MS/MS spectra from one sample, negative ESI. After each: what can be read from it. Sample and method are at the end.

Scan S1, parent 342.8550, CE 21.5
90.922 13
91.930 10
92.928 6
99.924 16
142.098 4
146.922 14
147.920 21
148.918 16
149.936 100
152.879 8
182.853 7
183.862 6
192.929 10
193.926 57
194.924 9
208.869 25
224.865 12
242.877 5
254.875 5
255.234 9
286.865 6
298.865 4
Likely inorganic or metal-containing ion. RT 5.5 min.

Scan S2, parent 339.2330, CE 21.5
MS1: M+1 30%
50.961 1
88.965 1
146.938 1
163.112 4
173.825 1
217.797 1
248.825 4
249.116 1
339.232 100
[M-H]- of C23H32O2; probably 2,2`-Methylenebis(6-tert-butyl-p-cresol), Cc1cc(Cc2cc(C)cc(C(C)(C)C)c2O)c(O)c(C(C)(C)C)c1 or a near isomer. RT 5.5 min.

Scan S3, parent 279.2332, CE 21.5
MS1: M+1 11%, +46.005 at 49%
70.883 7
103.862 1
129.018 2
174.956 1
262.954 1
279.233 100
Ion formula probably C18H31O2-. RT 5.5 min.

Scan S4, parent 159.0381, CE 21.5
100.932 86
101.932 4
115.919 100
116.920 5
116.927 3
Likely inorganic or metal-containing ion. The spectrum may be mixed. RT 5.5 min.

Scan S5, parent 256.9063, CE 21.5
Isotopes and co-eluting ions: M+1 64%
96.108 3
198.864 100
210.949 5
Likely inorganic or metal-containing ion. A better scan would help confirm this. RT 5.6 min.

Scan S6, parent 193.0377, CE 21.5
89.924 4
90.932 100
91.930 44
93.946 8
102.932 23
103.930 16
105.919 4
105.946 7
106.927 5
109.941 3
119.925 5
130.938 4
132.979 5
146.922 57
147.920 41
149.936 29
Likely inorganic or metal-containing ion. The spectrum may be mixed. RT 5.6 min.

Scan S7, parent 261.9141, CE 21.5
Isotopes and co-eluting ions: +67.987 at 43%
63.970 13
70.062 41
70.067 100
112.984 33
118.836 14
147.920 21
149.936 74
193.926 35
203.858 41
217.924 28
Likely inorganic or metal-containing ion. A better scan would help confirm this. RT 5.5 min.

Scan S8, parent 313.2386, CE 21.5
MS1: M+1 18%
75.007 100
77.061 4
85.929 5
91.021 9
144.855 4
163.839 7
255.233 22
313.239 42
Main product ions: 255.233 C16H31O2-, 77.061 C3H9O2-. Ion C18H33O4-, likely [M-H]- of C18H34O4; structure open. RT 5.6 min.

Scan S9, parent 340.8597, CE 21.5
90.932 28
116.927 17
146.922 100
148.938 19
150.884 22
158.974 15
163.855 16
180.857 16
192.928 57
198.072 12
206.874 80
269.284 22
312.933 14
Likely inorganic or metal-containing ion. The spectrum may be mixed. RT 5.6 min.

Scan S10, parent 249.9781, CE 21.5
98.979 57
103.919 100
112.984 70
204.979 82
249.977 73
Likely inorganic or metal-containing ion. The spectrum may be mixed. RT 5.5 min.

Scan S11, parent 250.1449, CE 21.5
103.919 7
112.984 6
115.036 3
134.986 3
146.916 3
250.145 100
Likely inorganic or metal-containing ion. A better scan would help confirm this. RT 5.5 min.

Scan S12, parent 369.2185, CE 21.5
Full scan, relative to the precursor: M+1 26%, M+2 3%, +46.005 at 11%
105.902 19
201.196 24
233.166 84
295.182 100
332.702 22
Fragment formulas: 295.182 C19H23N2O-, 233.166 C14H21N2O-. Ion formula probably C22H29N2O3-. RT 5.5 min.

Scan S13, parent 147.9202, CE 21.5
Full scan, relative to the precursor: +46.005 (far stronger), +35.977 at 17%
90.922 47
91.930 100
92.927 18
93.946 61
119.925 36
Likely inorganic or metal-containing ion. RT 5.5 min.

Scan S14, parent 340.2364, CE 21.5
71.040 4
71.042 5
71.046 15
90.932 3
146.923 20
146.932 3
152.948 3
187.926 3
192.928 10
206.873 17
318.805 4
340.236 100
Composition C23H31O2-; not identified further. What was isolated is the M+1 isotope of that ion. The spectrum may be mixed. RT 5.5 min.

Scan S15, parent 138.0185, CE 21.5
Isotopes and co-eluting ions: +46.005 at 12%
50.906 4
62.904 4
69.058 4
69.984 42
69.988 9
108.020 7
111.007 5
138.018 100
Likely inorganic or metal-containing ion. A better scan would help confirm this. RT 5.5 min.

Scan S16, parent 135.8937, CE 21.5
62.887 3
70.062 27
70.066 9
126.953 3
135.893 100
Likely inorganic or metal-containing ion. A better scan would help confirm this. RT 5.5 min.

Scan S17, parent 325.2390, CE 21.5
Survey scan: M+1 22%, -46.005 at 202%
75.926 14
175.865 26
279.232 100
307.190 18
Composition C19H33O4-; not identified further. RT 5.6 min.

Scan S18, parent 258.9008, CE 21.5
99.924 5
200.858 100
Likely inorganic or metal-containing ion. A better scan would help confirm this. RT 5.6 min.

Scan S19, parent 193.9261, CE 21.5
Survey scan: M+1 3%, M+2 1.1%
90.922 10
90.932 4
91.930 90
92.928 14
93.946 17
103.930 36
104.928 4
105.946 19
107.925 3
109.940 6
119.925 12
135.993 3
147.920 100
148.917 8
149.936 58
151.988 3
Likely inorganic or metal-containing ion. RT 5.5 min.

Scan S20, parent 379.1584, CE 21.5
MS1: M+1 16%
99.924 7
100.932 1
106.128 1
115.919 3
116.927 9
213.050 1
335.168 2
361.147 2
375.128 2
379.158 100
Losses from the precursor: H2O to 361.147, CO2 to 335.168. RT 5.5 min.

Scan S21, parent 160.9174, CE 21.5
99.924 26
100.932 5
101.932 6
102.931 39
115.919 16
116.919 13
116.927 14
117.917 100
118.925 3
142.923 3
Likely inorganic or metal-containing ion. The spectrum may be mixed. RT 5.5 min.

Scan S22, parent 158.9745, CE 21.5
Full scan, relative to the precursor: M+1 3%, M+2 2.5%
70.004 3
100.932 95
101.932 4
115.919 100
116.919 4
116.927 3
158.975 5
Likely inorganic or metal-containing ion. RT 5.6 min.

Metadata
Organism: Solanum lycopersicum
Mass spectrometer: Thermo Q Exactive Plus Orbitrap
Run details: treatment: control (no waterlogging); strain: Moneymaker; method: C30 reversed phase, negative mode; material: roots; extract: isopropanol/chloroform/methanol lipid extraction
Title: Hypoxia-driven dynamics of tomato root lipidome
